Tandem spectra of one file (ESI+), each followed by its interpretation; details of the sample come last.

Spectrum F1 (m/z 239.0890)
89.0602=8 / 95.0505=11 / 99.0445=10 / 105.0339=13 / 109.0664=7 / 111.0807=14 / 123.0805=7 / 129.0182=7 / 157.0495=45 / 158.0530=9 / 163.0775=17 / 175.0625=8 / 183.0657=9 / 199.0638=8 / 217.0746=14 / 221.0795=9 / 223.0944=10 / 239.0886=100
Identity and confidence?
Best ion formula, uncertain: C10H16NaO5+. RT 58 s.

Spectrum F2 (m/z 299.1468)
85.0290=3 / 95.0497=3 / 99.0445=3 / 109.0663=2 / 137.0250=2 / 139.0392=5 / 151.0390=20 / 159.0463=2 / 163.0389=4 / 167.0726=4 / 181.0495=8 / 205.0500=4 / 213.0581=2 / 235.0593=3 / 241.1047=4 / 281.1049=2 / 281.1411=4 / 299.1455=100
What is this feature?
Ion C13H24NaO6+, likely [M+Na]+ of C13H24O6; structure open. A better scan would help confirm this. RT 45 s.
Peaks: 85.0290: C4H5O2+; 95.0497: C6H7O+; 99.0445: C5H7O2+; 139.0392: C7H7O3+; 151.0390: C8H7O3+; 241.1047: C10H18NaO5+ (loss of C3H6O); 299.1455: C13H24NaO6+ (precursor)

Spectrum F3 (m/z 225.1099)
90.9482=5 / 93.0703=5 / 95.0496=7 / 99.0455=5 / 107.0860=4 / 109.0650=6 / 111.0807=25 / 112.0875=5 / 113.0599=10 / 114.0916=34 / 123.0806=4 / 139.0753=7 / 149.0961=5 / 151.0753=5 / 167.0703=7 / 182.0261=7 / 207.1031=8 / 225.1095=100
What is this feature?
Best ion formula, uncertain: C10H18NaO4+. RT 63 s.
Peaks: 93.0703: C7H9+; 95.0496: C6H7O+; 107.0860: C8H11+; 109.0650: C7H9O+; 111.0807: C7H11O+; 113.0599: C6H9O2+; 139.0753: C8H11O2+ (loss of C2H7NaO2); 151.0753: C9H11O2+ (loss of CH7NaO2); 225.1095: C10H18NaO4+ (precursor)
Candidates for C10H18O4 [M+Na]+, with the chance of each: Sebacic acid, O=C(O)CCCCCCCCC(=O)O (0.12); not listed (0.88)

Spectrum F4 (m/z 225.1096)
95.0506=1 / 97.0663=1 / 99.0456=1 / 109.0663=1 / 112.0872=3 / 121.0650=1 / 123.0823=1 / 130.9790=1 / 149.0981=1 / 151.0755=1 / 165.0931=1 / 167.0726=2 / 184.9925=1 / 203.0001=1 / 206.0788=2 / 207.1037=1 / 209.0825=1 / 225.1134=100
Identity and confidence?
No confident formula. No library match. RT 51 s.

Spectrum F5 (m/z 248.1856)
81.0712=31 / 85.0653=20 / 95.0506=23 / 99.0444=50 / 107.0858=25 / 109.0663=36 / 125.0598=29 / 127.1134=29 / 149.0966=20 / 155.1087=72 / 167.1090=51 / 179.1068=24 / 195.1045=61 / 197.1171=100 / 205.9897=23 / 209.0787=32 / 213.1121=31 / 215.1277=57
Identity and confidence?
Ion C12H26NO4+, likely [M+NH4]+ of C12H22O4; structure open. Much of the strong signal is not assigned to this ion. RT 54 s.

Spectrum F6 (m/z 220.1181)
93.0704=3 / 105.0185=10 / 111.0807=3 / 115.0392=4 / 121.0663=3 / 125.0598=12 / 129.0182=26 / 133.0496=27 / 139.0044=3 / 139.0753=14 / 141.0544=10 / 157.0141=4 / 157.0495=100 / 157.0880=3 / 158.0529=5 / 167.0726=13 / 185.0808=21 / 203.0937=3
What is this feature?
Ion C9H18NO5+, likely [M+NH4]+ of C9H14O5; structure open. A better scan would help confirm this. RT 55 s.
Peaks: 105.0185: C3H5O4+; 115.0392: C5H7O3+; 125.0598: C7H9O2+ (loss of C2H9NO3); 133.0496: C5H9O4+ (loss of C4H9NO); 139.0753: C8H11O2+ (loss of CH7NO3); 141.0544: C7H9O3+ (loss of C2H9NO2); 157.0495: C7H9O4+ (loss of C2H9NO); 185.0808: C9H13O4+ (loss of H2O + NH3)

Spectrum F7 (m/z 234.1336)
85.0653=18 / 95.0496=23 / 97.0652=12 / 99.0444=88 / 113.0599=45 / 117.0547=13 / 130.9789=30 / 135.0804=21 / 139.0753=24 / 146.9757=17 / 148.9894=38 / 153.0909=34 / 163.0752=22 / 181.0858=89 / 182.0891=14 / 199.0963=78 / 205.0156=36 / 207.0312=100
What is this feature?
Ion C10H20NO5+, likely [M+NH4]+ of C10H16O5; structure open. RT 43 s.
Peaks: 85.0653: C5H9O+; 95.0496: C6H7O+; 97.0652: C6H9O+; 99.0444: C5H7O2+; 113.0599: C6H9O2+; 117.0547: C5H9O3+; 139.0753: C8H11O2+ (loss of C2H9NO3); 163.0752: C10H11O2+ (loss of H9NO3); 181.0858: C10H13O3+ (loss of 2 H2O + NH3); 199.0963: C10H15O4+ (loss of H2O + NH3)

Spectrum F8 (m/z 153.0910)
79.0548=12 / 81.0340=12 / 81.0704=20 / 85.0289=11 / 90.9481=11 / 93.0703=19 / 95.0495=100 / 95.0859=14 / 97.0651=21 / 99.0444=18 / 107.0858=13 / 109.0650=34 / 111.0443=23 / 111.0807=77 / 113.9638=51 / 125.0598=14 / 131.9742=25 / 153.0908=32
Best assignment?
Ion C9H13O2+, likely [M+H]+ of C9H12O2; structure open. RT 45 s.
Peaks: 79.0548: C6H7+ (loss of C3H6O2); 81.0340: C5H5O+ (loss of C4H8O); 81.0704: C6H9+ (loss of C3H4O2); 85.0289: C4H5O2+ (loss of C5H8); 93.0703: C7H9+ (loss of C2H4O2); 95.0495: C6H7O+ (loss of C3H6O); 95.0859: C7H11+ (loss of C2H2O2); 97.0651: C6H9O+ (loss of C3H4O); 99.0444: C5H7O2+ (loss of C4H6); 107.0858: C8H11+ (loss of CH2O2); 109.0650: C7H9O+ (loss of C2H4O); 111.0443: C6H7O2+ (loss of C3H6); 111.0807: C7H11O+ (loss of C2H2O); 125.0598: C7H9O2+ (loss of C2H4)

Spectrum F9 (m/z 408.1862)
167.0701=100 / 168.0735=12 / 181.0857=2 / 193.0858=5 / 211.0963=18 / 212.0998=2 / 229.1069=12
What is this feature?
Tentatively COc1cc(CC(O)CO)cc(OC)c1OC1OC(CO)C(O)C(O)C1O or a related isomer (C17H26O10, [M+NH4]+). RT 56 s.
Peaks: 167.0701: C9H11O3+; 193.0858: C11H13O3+; 211.0963: C11H15O4+; 229.1069: C11H17O5+
Candidates for C17H26O10 [M+NH4]+, with the chance of each: COc1cc(CC(O)CO)cc(OC)c1OC1OC(CO)C(O)C(O)C1O (0.53); Todatriol glucoside, COc1cc(CC(O)COC2OC(CO)C(O)C(O)C2O)cc(O)c1OC (0.10); COc1cc(CC(O)COC2OC(CO)C(O)C(O)C2O)cc(OC)c1O (0.06); not listed (0.31)

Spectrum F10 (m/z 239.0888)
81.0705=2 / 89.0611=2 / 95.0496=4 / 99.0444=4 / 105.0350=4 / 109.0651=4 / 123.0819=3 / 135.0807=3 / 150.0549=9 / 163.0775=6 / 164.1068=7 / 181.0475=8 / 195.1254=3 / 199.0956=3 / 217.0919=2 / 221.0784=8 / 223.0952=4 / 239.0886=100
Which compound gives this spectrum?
Best ion formula, uncertain: C10H16NaO5+. RT 46 s.

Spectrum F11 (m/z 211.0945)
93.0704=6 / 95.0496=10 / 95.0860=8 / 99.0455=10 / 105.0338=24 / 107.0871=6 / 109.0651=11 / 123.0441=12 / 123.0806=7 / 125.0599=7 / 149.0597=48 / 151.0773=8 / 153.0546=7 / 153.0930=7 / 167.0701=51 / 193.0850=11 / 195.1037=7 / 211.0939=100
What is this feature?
Mass differences fit H2O to 193.0850. By mass alone: 95.0860 C7H11+. No confident formula. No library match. RT 49 s.

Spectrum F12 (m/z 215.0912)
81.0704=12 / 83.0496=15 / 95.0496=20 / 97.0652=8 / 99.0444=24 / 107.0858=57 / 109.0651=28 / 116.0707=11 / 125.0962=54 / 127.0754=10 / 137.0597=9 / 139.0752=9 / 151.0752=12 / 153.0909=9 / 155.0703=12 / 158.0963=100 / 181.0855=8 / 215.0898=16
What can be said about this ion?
Best ion formula, uncertain: C10H15O5+. RT 41 s.
Peaks: 81.0704: C6H9+; 83.0496: C5H7O+; 95.0496: C6H7O+; 97.0652: C6H9O+; 99.0444: C5H7O2+; 107.0858: C8H11+; 109.0651: C7H9O+; 127.0754: C7H11O2+ (loss of C3H4O3); 137.0597: C8H9O2+ (loss of C2H6O3); 139.0752: C8H11O2+ (loss of C2H4O3); 151.0752: C9H11O2+ (loss of CH2O2 + H2O); 155.0703: C8H11O3+ (loss of C2H4O2); 215.0898: C10H15O5+ (precursor)

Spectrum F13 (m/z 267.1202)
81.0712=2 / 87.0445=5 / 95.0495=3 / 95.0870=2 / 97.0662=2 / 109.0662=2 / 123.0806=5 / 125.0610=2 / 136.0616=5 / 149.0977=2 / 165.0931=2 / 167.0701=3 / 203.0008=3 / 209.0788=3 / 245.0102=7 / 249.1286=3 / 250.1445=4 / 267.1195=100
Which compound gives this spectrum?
By mass alone: 95.0495 C6H7O+, 87.0445 C4H7O2+. No confident formula. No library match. RT 49 s.

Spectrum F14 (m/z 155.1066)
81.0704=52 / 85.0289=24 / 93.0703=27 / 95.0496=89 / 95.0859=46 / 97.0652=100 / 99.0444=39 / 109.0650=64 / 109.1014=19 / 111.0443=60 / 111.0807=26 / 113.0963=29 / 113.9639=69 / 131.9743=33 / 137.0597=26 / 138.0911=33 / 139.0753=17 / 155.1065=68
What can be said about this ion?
Ion C9H15O2+, likely [M+H]+ of C9H14O2; structure open. RT 51 s.
Peaks: 81.0704: C6H9+ (loss of C3H6O2); 85.0289: C4H5O2+ (loss of C5H10); 93.0703: C7H9+ (loss of C2H6O2); 95.0496: C6H7O+ (loss of C3H8O); 95.0859: C7H11+ (loss of C2H4O2); 97.0652: C6H9O+ (loss of C3H6O); 99.0444: C5H7O2+ (loss of C4H8); 109.0650: C7H9O+ (loss of C2H6O); 109.1014: C8H13+ (loss of CH2O2); 111.0443: C6H7O2+ (loss of C3H8); 111.0807: C7H11O+ (loss of C2H4O); 113.0963: C7H13O+ (loss of C2H2O); 139.0753: C8H11O2+ (loss of CH4); 155.1065: C9H15O2+ (precursor)

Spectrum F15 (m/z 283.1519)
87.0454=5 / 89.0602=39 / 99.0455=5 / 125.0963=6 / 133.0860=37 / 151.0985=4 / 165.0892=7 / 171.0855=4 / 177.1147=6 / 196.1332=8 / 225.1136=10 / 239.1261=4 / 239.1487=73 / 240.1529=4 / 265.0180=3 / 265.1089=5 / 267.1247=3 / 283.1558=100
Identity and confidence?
By mass alone: 89.0602 C4H9O2+. Often a marker: 89.0602 (polyethylene glycol unit); isomers are possible. No confident formula. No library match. RT 60 s.

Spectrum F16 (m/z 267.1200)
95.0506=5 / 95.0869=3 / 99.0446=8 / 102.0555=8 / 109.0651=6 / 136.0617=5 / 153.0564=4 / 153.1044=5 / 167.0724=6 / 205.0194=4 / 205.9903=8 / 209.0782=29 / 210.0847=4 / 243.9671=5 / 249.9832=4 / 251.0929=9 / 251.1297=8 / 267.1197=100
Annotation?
Ion C12H20NaO5+, likely [M+Na]+ of C12H20O5; structure open. RT 54 s.

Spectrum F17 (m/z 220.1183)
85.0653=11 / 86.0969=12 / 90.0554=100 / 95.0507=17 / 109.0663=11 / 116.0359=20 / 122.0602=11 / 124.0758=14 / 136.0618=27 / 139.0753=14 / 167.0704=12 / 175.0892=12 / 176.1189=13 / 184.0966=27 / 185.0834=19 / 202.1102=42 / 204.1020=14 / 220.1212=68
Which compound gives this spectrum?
Mass differences fit 2 H2O to 184.0966. By mass alone: 90.0554 C3H8NO2+, 86.0969 C5H12N+, 85.0653 C5H9O+. No confident formula. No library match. RT 41 s.

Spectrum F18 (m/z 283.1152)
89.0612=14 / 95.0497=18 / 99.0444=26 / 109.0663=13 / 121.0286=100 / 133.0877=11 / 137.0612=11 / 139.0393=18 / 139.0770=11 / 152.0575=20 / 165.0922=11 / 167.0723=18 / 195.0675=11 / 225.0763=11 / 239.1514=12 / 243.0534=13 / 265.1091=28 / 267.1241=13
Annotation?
By mass alone: 99.0444 C5H7O2+, 95.0497 C6H7O+. No confident formula. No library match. RT 55 s.

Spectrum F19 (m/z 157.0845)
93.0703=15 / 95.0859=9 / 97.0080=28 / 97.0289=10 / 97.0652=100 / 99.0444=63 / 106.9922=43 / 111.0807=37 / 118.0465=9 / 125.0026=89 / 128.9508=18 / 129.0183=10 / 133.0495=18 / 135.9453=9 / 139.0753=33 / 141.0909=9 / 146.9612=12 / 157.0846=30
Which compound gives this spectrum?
Mass differences fit H2O to 139.0753. By mass alone: 111.0807 C7H11O+, 99.0444 C5H7O2+, 97.0652 C6H9O+, 97.0289 C5H5O2+, 95.0859 C7H11+, 93.0703 C7H9+. No confident formula. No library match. RT 57 s.

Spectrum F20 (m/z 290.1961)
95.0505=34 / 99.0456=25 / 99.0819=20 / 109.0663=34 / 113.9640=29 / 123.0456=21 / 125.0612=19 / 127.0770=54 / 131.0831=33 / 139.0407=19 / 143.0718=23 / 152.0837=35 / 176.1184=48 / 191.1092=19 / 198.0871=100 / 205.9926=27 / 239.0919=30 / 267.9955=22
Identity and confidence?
Best ion formula, uncertain: C14H28NO5+. Much of the strong signal is not assigned to this ion. RT 51 s.

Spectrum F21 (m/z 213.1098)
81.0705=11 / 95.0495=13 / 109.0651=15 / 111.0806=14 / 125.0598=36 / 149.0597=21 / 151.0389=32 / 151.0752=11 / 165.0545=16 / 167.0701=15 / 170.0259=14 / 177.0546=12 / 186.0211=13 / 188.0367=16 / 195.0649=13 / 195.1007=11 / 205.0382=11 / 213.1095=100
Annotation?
Best ion formula, uncertain: C9H18NaO4+. This spectrum alone may not be enough to confirm it. RT 65 s.

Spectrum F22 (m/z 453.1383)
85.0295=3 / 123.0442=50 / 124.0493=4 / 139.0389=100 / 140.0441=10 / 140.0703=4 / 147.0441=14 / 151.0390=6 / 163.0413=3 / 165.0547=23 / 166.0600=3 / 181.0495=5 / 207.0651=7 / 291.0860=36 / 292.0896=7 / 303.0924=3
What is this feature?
Tentatively Catechin 7-O-glucopyranoside, OCC1OC(Oc2cc(O)c3c(c2)OC(c2ccc(O)c(O)c2)C(O)C3)C(O)C(O)C1O or a related isomer (C21H24O11, [M+H]+). RT 64 s.
Peaks: 123.0442: C7H7O2+; 139.0389: C7H7O3+; 147.0441: C9H7O2+; 151.0390: C8H7O3+; 165.0547: C9H9O3+; 181.0495: C9H9O4+; 207.0651: C11H11O4+; 291.0860: C15H15O6+
Candidates for C21H24O11 [M+H]+, with the chance of each: Catechin 7-O-glucopyranoside, OCC1OC(Oc2cc(O)c3c(c2)OC(c2ccc(O)c(O)c2)C(O)C3)C(O)C(O)C1O (0.50); Catechin-5-O-glucoside, OCC1OC(Oc2cc(O)cc3c2CC(O)C(c2ccc(O)c(O)c2)O3)C(O)C(O)C1O (0.17); Catechin 4'-O-glucopyranoside, OCC1OC(Oc2ccc(C3Oc4cc(O)cc(O)c4CC3O)cc2O)C(O)C(O)C1O (0.07); Catechin 3'-glucoside, OCC1OC(Oc2cc(C3Oc4cc(O)cc(O)c4CC3O)ccc2O)C(O)C(O)C1O (0.05); not listed (0.21)

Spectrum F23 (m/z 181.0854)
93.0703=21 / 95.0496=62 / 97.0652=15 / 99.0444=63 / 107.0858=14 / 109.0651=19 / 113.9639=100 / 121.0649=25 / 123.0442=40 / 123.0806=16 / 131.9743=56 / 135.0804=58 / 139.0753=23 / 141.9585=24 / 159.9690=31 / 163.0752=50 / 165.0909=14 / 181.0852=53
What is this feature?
Best ion formula, uncertain: C10H13O3+. RT 52 s.
Peaks: 93.0703: C7H9+ (loss of C3H4O3); 95.0496: C6H7O+ (loss of C4H6O2); 97.0652: C6H9O+ (loss of C4H4O2); 99.0444: C5H7O2+ (loss of C5H6O); 107.0858: C8H11+ (loss of C2H2O3); 109.0651: C7H9O+ (loss of C3H4O2); 121.0649: C8H9O+ (loss of C2H4O2); 123.0442: C7H7O2+ (loss of C3H6O); 139.0753: C8H11O2+ (loss of C2H2O); 163.0752: C10H11O2+ (loss of H2O); 181.0852: C10H13O3+ (precursor)

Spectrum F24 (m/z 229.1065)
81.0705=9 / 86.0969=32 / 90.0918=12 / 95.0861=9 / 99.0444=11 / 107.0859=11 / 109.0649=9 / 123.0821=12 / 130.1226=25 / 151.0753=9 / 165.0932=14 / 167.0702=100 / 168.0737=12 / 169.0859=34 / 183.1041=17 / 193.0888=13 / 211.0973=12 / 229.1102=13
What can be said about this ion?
Mass differences fit H2O to 211.0973, C2H4O2 to 169.0859. By mass alone: 109.0649 C7H9O+, 107.0859 C8H11+, 99.0444 C5H7O2+, 95.0861 C7H11+, 90.0918 C4H12NO+, 86.0969 C5H12N+, 81.0705 C6H9+. Often a marker: 86.0969 (leucine or isoleucine immonium); isomers are possible. No confident formula. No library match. RT 56 s.

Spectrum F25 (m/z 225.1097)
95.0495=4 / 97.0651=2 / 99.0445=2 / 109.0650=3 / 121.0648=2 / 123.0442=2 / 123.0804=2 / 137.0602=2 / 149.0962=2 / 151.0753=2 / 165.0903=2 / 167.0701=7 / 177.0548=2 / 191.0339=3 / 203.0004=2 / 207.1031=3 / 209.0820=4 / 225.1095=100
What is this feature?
Ion C10H18NaO4+, likely [M+Na]+ of C10H18O4; structure open. RT 46 s.

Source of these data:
Listed for the study as a whole: Homo sapiens, environmental samples
MS platform: Orbitrap (Q-Exactive)
Preparation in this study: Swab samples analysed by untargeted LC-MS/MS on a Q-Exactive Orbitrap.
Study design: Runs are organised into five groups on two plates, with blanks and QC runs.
Material: swab
Repository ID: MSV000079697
